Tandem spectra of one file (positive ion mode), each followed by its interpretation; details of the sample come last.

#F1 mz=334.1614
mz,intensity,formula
60.0449,6,C2H6NO+
70.0655,4,
72.0811,4,
74.0604,5,C3H8NO+
84.0810,6,C5H10N+
86.0966,38,C5H12N+
87.0554,9,C3H7N2O+
101.0711,7,C4H9N2O+
128.1073,4,
143.1182,3,
173.1289,100,C8H17N2O2+ (C5H7NO5 lost)
174.1322,9,
187.1446,49,C9H19N2O2+ (C4H5NO5 lost)
188.1481,5,
201.1240,21,C9H17N2O3+ (C4H7NO4 lost)
215.1392,9,C10H19N2O3+ (C3H5NO4 lost)
What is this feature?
Likely formula C13H23N3O7 ([M+H]+, ion C13H24N3O7+). Likely class: Polypeptides. Retention 0.5 min.
Ranked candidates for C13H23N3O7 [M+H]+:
- Ser-Leu-Asp, CC(C)CC(NC(=O)C(N)CO)C(=O)NC(CC(=O)O)C(=O)O 0.11
- Ser-Ile-Asp, CCC(C)C(NC(=O)C(N)CO)C(=O)NC(CC(=O)O)C(=O)O 0.03
- something else 0.86

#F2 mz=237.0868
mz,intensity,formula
55.0548,8,C4H7+ (C7H6N2O4 lost)
58.0656,9,C3H8N+ (C8H5NO4 lost)
70.0655,12,C4H8N+ (C7H5NO4 lost)
84.0446,7,C4H6NO+ (C7H7NO3 lost)
84.0810,19,C5H10N+ (C6H3NO4 lost)
85.0649,9,C5H9O+ (C6H4N2O3 lost)
86.0966,8,
101.0599,19,C5H9O2+ (C6H4N2O2 lost)
102.0915,10,
108.0445,13,C6H6NO+ (C5H7NO3 lost)
110.0603,13,C6H8NO+ (C5H5NO3 lost)
120.0811,15,C8H10N+ (C3H3NO4 lost)
122.0603,24,C7H8NO+ (C4H5NO3 lost)
123.0444,9,C7H7O2+ (C4H6N2O2 lost)
129.1025,13,
130.0866,6,
136.0761,100,C8H10NO+ (C3H3NO3 lost)
137.0793,9,
140.0346,13,C6H6NO3+ (C5H7NO lost)
140.0681,18,
152.0709,9,C8H10NO2+ (C3H3NO2 lost)
165.0549,51,C9H9O3+ (C2H4N2O lost)
170.9143,8,
180.0658,7,C9H10NO3+ (C2H3NO lost)
181.0500,6,C9H9O4+ (C2H4N2 lost)
182.0816,61,C9H12NO3+ (C2HNO lost)
188.9251,7,
193.0695,7,
193.0979,38,C10H13N2O2+ (CO2 lost)
193.9307,18,
194.0815,11,C10H12NO3+ (HNCO lost)
194.1179,10,
222.0768,7,
222.1126,17,
223.1077,6,
223.1442,7,
What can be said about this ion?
Likely formula C11H12N2O4 ([M+H]+, ion C11H13N2O4+). Retention 0.5 min.
Ranked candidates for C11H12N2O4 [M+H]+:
- N=CC(=O)NC(Cc1ccc(O)cc1)C(=O)O (in silico) 0.21
- something else 0.79

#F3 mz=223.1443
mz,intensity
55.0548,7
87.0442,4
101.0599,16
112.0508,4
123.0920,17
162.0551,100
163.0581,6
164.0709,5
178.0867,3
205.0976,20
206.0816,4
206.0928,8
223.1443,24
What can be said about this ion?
Ion formula probably C12H19N2O2+. Much of the strong signal is not assigned to this ion. Retention 0.5 min.

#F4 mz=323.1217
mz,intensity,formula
60.0449,2,C2H6NO+
60.0561,3,
69.0338,2,C4H5O+
70.0655,17,C4H8N+
72.0811,6,C4H10N+
74.0603,2,C3H8NO+
81.0337,2,C5H5O+
83.0493,3,C5H7O+
84.0445,3,C4H6NO+
84.0810,22,C5H10N+
86.0966,13,C5H12N+
99.0442,3,C5H7O2+
110.0715,4,
111.0443,8,C6H7O2+
112.0758,2,C6H10NO+
116.0709,5,C5H10NO2+
120.0811,14,C8H10N+
125.0236,2,C6H5O3+ (C7H15N2NaO3 lost)
127.0392,3,C6H7O3+ (C7H13N2NaO3 lost)
128.0709,3,C6H10NO2+ (C7H10NNaO4 lost)
129.1026,5,C6H13N2O+ (C7H7NaO5 lost)
130.0867,12,C6H12NO2+ (C7H8NNaO4 lost)
136.0762,14,C8H10NO+ (C5H10NNaO5 lost)
158.0812,2,C7H12NO3+ (C6H8NNaO3 lost)
159.0765,6,C6H11N2O3+ (C7H9NaO3 lost)
166.0865,12,C9H12NO2+ (C4H8NNaO4 lost)
175.1193,5,
179.1181,4,C10H15N2O+ (C3H5NaO5 lost)
207.1133,8,C11H15N2O2+ (C2H5NaO4 lost)
214.1077,3,C10H16NO4+ (C3H4NNaO2 lost)
225.0850,2,C8H14N2NaO4+ (C5H6O2 lost)
226.0690,7,C8H13NNaO5+ (C5H7NO lost)
227.1030,2,C10H15N2O4+ (C3H5NaO2 lost)
280.1551,5,
305.1134,3,
323.1216,100,C13H20N2NaO6+ (precursor)
What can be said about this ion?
Ion formula probably C13H20N2NaO6+. This ion alone may not settle the call. Retention 0.5 min.

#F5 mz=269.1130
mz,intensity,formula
55.0548,11,C4H7+
69.0451,21,C3H5N2+
70.0655,22,C4H8N+ (C8H9NO5 lost)
72.0812,10,C4H10N+ (C8H7NO5 lost)
82.0652,8,C5H8N+ (C7H9NO5 lost)
84.0810,25,C5H10N+ (C7H7NO5 lost)
86.0965,14,C5H12N+ (C7H5NO5 lost)
101.0600,12,C5H9O2+ (C7H8N2O3 lost)
110.0715,25,
114.0552,9,C5H8NO2+ (C7H9NO3 lost)
116.0708,7,C5H10NO2+ (C7H7NO3 lost)
117.0548,7,C5H9O3+ (C7H8N2O2 lost)
120.0812,9,C8H10N+ (C4H7NO5 lost)
121.0843,7,
140.0711,9,C7H10NO2+ (C5H7NO3 lost)
142.0867,13,C7H12NO2+ (C5H5NO3 lost)
152.0710,13,C8H10NO2+ (C4H7NO3 lost)
153.0410,77,
154.0441,10,
155.0427,21,
156.0767,10,
169.0974,26,C8H13N2O2+ (C4H4O3 lost)
177.1026,11,C10H13N2O+ (C2H4O4 lost)
183.1131,7,C9H15N2O2+ (C3H2O3 lost)
197.0926,11,C9H13N2O3+ (C3H4O2 lost)
207.1133,10,C11H15N2O2+ (CH2O3 lost)
211.1081,100,C10H15N2O3+ (C2H2O2 lost)
212.1118,12,
221.0923,38,C11H13N2O3+ (CH4O2 lost)
223.1075,11,C11H15N2O3+ (CH2O2 lost)
235.1077,8,
251.1387,10,
252.1228,18,
253.1177,11,
254.1025,8,
269.1125,57,C12H17N2O5+ (precursor)
What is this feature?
Tentatively Ser-Tyr, NC(CO)C(=O)NC(Cc1ccc(O)cc1)C(=O)O or a related isomer (C12H16N2O5, [M+H]+). This scan alone may not settle the call. Retention 0.5 min.
Ranked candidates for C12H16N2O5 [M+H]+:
- Ser-Tyr, NC(CO)C(=O)NC(Cc1ccc(O)cc1)C(=O)O 0.54
- something else 0.46

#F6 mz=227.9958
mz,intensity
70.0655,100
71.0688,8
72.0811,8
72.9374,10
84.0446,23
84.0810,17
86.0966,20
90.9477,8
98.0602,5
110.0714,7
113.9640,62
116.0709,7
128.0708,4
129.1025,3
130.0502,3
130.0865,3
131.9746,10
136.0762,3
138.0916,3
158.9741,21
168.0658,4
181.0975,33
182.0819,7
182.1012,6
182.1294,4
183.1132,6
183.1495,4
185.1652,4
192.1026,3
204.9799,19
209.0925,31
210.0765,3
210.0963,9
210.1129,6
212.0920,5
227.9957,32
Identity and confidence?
No formula scored well. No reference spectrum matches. Retention 0.5 min.

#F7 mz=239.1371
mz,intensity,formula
55.0548,6,C4H7+ (C6H13N2NaO3 lost)
58.0657,5,C3H8N+ (C7H12NNaO3 lost)
70.0654,6,C4H8N+ (C6H12NNaO3 lost)
84.0446,5,C4H6NO+ (C6H14NNaO2 lost)
84.0809,12,C5H10N+ (C5H10NNaO3 lost)
85.0649,6,C5H9O+ (C5H11N2NaO2 lost)
86.0966,6,C5H12N+ (C5H8NNaO3 lost)
101.0598,14,C5H9O2+ (C5H11N2NaO lost)
102.0916,7,C5H12NO+ (C5H8NNaO2 lost)
108.0445,9,C6H6NO+ (C4H14NNaO2 lost)
110.0602,13,C6H8NO+ (C4H12NNaO2 lost)
119.0495,5,C8H7O+ (C2H13N2NaO2 lost)
120.0811,11,C8H10N+ (C2H10NNaO3 lost)
122.0603,17,C7H8NO+ (C3H12NNaO2 lost)
123.0443,9,C7H7O2+ (C3H13N2NaO lost)
129.1026,11,C6H13N2O+ (C4H7NaO2 lost)
136.0761,100,C8H10NO+ (C2H10NNaO2 lost)
137.0793,10,
140.0346,10,
140.0681,18,C5H11NNaO2+ (C5H9NO lost)
147.0444,6,
152.0709,5,C8H10NO2+ (C2H10NNaO lost)
165.0549,50,
166.0583,5,
170.9142,6,
182.0816,58,
183.0849,8,
193.0978,41,
193.9305,15,
194.0817,6,
194.1181,10,
222.0764,7,
222.1129,13,
223.1077,5,
223.1443,7,
239.1374,77,C10H20N2NaO3+ (precursor)
What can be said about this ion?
Ion formula probably C10H20N2NaO3+. Likely class: Carboxylic acids and derivatives. Retention 0.5 min.

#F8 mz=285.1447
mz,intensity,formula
70.0655,17,C4H8N+
72.0811,5,C4H10N+
74.0604,2,C3H8NO+
82.0653,2,
84.0810,4,C5H10N+
86.0966,4,C5H12N+ (C8H9NO5 lost)
98.0602,3,C5H8NO+ (C8H13NO4 lost)
100.0758,1,
110.0714,2,
111.0443,2,
116.0709,6,C5H10NO2+ (C8H11NO3 lost)
129.1025,2,C6H13N2O+ (C7H8O4 lost)
141.1026,7,C7H13N2O+ (C6H8O4 lost)
142.0866,40,C7H12NO2+ (C6H9NO3 lost)
144.1021,2,C7H14NO2+ (C6H7NO3 lost)
153.0408,3,
169.0974,4,C8H13N2O2+ (C5H8O3 lost)
187.1081,2,C8H15N2O3+ (C5H6O2 lost)
195.1133,2,C10H15N2O2+ (C3H6O3 lost)
197.0927,25,C9H13N2O3+ (C4H8O2 lost)
198.0959,2,
211.1081,6,C10H15N2O3+ (C3H6O2 lost)
215.1393,10,C10H19N2O3+ (C3H2O2 lost)
226.1314,11,C11H18N2O3+•
227.1394,4,C11H19N2O3+ from *NC1=C(OC)C(=NC=CC)CC(O)(CO)C1
238.9405,5,
239.1026,2,C11H15N2O4+ (C2H6O lost)
239.1393,2,
241.0821,14,C10H13N2O5+ (C3H8 lost)
242.0858,2,
266.9355,2,
267.1340,2,C13H19N2O4+ (H2O lost)
269.1133,9,C12H17N2O5+ (CH4 lost)
270.1213,12,C12H18N2O5+•
271.1248,2,
285.1446,100,C13H21N2O5+ (precursor)
Annotation?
Likely Palythene, CC=CN=C1CC(O)(CO)CC(NCC(=O)O)=C1OC (C13H20N2O5, [M+H]+). Likely class: Carboxylic acids and derivatives. Retention 0.5 min.
Ranked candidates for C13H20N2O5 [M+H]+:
- Palythene, CC=CN=C1CC(O)(CO)CC(NCC(=O)O)=C1OC 0.71
- COC1=C(NCC(=O)O)CCCCCC1=NCC(=O)O 0.04
- something else 0.25

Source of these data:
Source: Homo sapiens
Instrument: Q Exactive
Study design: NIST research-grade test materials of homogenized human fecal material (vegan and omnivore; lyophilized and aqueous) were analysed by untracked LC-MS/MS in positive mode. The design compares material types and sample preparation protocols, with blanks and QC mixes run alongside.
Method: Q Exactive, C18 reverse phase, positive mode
Extract: methanol-water (1:1)
Material: feces
Treatment: omnivore diet
Material form: aqueous
Title: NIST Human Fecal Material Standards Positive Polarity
